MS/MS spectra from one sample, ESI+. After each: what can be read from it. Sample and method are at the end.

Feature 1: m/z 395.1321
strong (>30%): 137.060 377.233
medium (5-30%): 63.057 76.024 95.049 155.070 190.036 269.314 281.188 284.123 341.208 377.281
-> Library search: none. No formula scored well. Small ions: 155.070 C8H11O3+, 137.060 C8H9O2+, 95.049 C6H7O+. Observed at 12.6 min.

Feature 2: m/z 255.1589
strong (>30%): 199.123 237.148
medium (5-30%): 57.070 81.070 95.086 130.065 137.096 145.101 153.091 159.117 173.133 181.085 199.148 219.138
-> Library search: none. No formula scored well. Mass differences fit H2O to 237.148, 2 H2O to 219.138. Small ions: 153.091 C9H13O2+, 137.096 C9H13O+, 130.065 C9H8N+, 95.086 C7H11+, 81.070 C6H9+, 57.070 C4H9+. Observed at 13.6 min.

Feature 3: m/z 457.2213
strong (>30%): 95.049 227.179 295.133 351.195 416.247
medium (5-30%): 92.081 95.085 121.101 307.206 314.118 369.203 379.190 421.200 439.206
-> Ion formula probably C26H33O7+. Observed at 13.0 min.
Ranked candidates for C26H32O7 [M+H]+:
  16% Berkeleydione, C=C1C2(C)CC3C(C)=C4CC(=O)OC(C)(C)C4=CCC3(C)C1(C(=O)OC)C(=O)C(C)(O)C2=O
  84% none of these
Fragment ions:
  95.049: C6H7O+
  95.085: C7H11+
  121.101: C9H13+
  227.179: C17H23+
  295.133: C19H19O3+
  307.206: C22H27O+
  351.195: C23H27O3+
  379.190: C24H27O4+ (C2H6O3 lost)
  421.200: C26H29O5+ (2 H2O lost)

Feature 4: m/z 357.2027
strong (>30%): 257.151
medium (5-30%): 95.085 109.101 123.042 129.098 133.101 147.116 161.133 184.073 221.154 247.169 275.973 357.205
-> Likely formula C20H30O4 ([M+Na]+, ion C20H30NaO4+). A better scan would help confirm this. Observed at 14.6 min.
Fragment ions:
  95.085: C7H11+
  109.101: C8H13+
  123.042: C5H8NaO2+
  133.101: C10H13+
  147.116: C11H15+
  161.133: C12H17+
  221.154: C14H21O2+
  247.169: C16H23O2+
  257.151: C15H22NaO2+
  357.205: C20H30NaO4+ precursor

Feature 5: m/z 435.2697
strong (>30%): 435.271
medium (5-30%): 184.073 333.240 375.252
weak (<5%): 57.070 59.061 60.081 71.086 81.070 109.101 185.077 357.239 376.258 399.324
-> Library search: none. No formula scored well. Small ions: 109.101 C8H13+, 81.070 C6H9+, 71.086 C5H11+, 60.081 C3H10N+, 59.061 C2H7N2+, 57.070 C4H9+. Observed at 14.0 min.

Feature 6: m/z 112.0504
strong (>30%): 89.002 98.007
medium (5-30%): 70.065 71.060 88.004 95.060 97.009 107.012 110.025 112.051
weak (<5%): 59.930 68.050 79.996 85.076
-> Ion formula probably C4H6N3O+. This spectrum alone may not be enough to confirm it. Much of the strong signal is not assigned to this ion. Observed at 14.8 min.

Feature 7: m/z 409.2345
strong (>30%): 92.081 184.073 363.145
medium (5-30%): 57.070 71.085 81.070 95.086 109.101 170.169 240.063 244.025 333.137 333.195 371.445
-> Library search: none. No formula scored well. Small ions: 109.101 C8H13+, 95.086 C7H11+, 81.070 C6H9+, 71.085 C5H11+, 57.070 C4H9+. Observed at 13.9 min.

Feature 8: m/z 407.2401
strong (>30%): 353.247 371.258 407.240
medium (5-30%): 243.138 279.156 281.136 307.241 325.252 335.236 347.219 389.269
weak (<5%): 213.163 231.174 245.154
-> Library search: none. No formula scored well. Mass differences fit C2H4O2 to 347.219. Observed at 13.6 min.

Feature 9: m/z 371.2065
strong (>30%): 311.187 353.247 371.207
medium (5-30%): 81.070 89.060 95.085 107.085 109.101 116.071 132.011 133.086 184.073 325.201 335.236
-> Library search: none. No formula scored well. Mass differences fit CH2O2 to 325.201, C2H4O2 to 311.187. Small ions: 133.086 C6H13O3+, 116.071 C5H10NO2+, 109.101 C8H13+, 107.085 C8H11+, 95.085 C7H11+, 89.060 C4H9O2+, 81.070 C6H9+. Observed at 13.6 min.

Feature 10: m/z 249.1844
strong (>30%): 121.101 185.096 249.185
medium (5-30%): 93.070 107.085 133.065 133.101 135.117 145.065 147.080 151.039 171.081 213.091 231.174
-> Composition C16H25O2+; not identified further. A better scan would help confirm this. Observed at 13.3 min.
Fragment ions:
  93.070: C7H9+
  107.085: C8H11+
  121.101: C9H13+
  133.065: C9H9O+
  133.101: C10H13+
  135.117: C10H15+
  147.080: C10H11O+
  231.174: C16H23O+ (H2O lost)
  249.185: C16H25O2+ precursor

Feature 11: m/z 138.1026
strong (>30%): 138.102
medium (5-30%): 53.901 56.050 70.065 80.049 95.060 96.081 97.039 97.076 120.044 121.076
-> Composition C7H12N3+; not identified further. Observed at 15.6 min.
Fragment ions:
  56.050: C3H6N+ (C4H6N2 lost)
  70.065: C4H8N+ (C3H4N2 lost)
  80.049: C5H6N+ (C2H6N2 lost)
  95.060: C5H7N2+ (C2H5N lost)
  96.081: C6H10N+ (CH2N2 lost)
  97.076: C5H9N2+ (C2H3N lost)
  121.076: C7H9N2+ (NH3 lost)
  138.102: C7H12N3+ precursor

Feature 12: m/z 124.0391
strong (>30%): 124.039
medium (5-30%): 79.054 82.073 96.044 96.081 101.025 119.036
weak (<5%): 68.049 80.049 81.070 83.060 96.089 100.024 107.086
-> Ion formula probably C6H6NO2+. Observed at 13.1 min.

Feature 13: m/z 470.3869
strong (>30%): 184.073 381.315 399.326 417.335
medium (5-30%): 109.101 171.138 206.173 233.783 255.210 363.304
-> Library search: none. No formula scored well. Small ions: 171.138 C10H19O2+, 109.101 C8H13+. Observed at 14.0 min.

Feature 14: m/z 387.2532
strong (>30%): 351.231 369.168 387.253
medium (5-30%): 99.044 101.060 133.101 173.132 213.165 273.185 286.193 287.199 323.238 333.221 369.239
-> Composition C24H35O4+; not identified further. Observed at 12.4 min.

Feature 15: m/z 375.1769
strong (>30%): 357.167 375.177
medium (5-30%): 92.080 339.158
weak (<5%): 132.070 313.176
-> Ion formula probably C19H28NaO6+. Observed at 12.7 min.
Fragment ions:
  313.176: C18H26NaO3+ (CH2O3 lost)
  357.167: C19H26NaO5+ (H2O lost)
  375.177: C19H28NaO6+ precursor

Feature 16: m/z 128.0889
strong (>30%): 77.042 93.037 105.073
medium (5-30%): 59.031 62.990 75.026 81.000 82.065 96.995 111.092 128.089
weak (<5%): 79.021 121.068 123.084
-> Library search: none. No formula scored well. Observed at 13.8 min.

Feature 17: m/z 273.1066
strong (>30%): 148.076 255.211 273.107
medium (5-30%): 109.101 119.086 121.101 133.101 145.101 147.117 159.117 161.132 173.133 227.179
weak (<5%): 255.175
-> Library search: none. No formula scored well. Small ions: 173.133 C13H17+, 159.117 C12H15+, 147.117 C11H15+, 145.101 C11H13+, 133.101 C10H13+, 121.101 C9H13+, 119.086 C9H11+. Observed at 13.2 min.

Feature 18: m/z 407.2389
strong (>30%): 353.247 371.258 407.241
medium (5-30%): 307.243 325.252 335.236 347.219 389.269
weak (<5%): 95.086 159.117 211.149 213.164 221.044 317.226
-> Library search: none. No formula scored well. Mass differences fit C2H4O2 to 347.219. Small ions: 159.117 C12H15+, 95.086 C7H11+. Observed at 12.7 min.

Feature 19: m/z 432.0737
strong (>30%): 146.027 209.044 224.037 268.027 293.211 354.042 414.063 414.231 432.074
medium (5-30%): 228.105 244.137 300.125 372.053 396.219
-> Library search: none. Tentative formulas, best first: C20H18NO8S+ 0.68. If C20H18NO8S+: fragments: 414.063 C20H16NO7S+, 372.053 C18H14NO6S+, 354.042 C18H12NO5S+, 268.027 C11H10NO5S+, 224.037 C10H10NO3S+, 209.044 C10H9O5+, 146.027 C5H8NO2S+. Mass differences fit H2O to 414.063. Observed at 12.6 min.

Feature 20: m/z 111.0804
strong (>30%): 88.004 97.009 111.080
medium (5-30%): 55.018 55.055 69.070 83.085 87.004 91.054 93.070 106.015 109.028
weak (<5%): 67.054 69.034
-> Likely formula C7H10O ([M+H]+, ion C7H11O+). Much of the strong signal is not assigned to this ion. Observed at 13.3 min.

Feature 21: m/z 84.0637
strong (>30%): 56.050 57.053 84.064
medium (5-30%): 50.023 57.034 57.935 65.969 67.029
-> Composition C4H7N2+; not identified further. What was isolated is the M+1 isotope of that ion. Observed at 16.2 min.

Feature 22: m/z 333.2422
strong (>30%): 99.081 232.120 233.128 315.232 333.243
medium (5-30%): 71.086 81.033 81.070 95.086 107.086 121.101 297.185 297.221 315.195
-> Composition C21H33O3+; not identified further. Observed at 13.7 min.
Ranked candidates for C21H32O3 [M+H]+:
  10% oxymetholone, CC12CC(=CO)C(=O)CC1CCC1C2CCC2(C)C1CCC2(C)O
  10% 21-Hydroxypregnenolone, CC12CCC(O)CC1=CCC1C2CCC2(C)C(C(=O)CO)CCC12
  8% 5beta-dihydrodeoxycorticosterone, CC12CCC(=O)CC1CCC1C2CCC2(C)C(C(=O)CO)CCC12
  4% CC(=O)C1CCC2C3CCC4CCCC(O)C4(C)C3C(=O)CC12C
  68% none of these
Fragment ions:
  71.086: C5H11+
  81.033: C5H5O+
  81.070: C6H9+
  95.086: C7H11+
  99.081: C6H11O+
  107.086: C8H11+
  121.101: C9H13+
  297.221: C21H29O+ (2 H2O lost)
  315.232: C21H31O2+ (H2O lost)
  333.243: C21H33O3+ precursor

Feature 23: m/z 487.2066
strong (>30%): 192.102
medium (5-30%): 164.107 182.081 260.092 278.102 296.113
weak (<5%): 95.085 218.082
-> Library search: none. Tentative formulas, best first: C25H31N2O8+ 0.59. If C25H31N2O8+: peaks explained: 296.113 C14H18NO6+, 278.102 C14H16NO5+, 260.092 C14H14NO4+, 192.102 C11H14NO2+, 182.081 C9H12NO3+, 164.107 C10H14NO+. Observed at 12.5 min.

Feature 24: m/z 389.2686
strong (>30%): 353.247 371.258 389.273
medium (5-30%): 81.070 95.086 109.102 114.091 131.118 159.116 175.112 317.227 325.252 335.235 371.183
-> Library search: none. No formula scored well. Mass differences fit H2O to 371.258, 2 H2O to 353.247, CH2O2 + H2O to 325.252. Small ions: 159.116 C12H15+, 131.118 C6H15N2O+, 114.091 C6H12NO+, 109.102 C8H13+, 95.086 C7H11+, 81.070 C6H9+. Observed at 13.6 min.

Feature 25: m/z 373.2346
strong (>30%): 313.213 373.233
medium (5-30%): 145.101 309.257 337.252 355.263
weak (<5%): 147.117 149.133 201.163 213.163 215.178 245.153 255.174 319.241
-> Ion formula probably C21H34NaO4+. This ion alone may not settle the call. Observed at 14.2 min.

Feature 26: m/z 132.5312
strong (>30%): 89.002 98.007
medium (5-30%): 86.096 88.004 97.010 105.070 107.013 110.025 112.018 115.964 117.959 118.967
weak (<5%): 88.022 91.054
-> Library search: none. No formula scored well. Observed at 14.4 min.

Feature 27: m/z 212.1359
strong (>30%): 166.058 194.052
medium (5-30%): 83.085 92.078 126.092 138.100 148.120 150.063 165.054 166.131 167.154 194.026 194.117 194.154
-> Composition C12H19O3+; not identified further. What was isolated is the M+1 isotope of that ion. Observed at 13.1 min.

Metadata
Sample origin: Homo sapiens
Preparation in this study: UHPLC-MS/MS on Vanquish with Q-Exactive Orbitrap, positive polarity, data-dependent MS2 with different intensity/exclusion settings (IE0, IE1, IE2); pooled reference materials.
This injection: material: stool; extract: wet; treatment: omnivore diet; method: LC-MS/MS positive, data-dependent MS2 setting IE1
Title: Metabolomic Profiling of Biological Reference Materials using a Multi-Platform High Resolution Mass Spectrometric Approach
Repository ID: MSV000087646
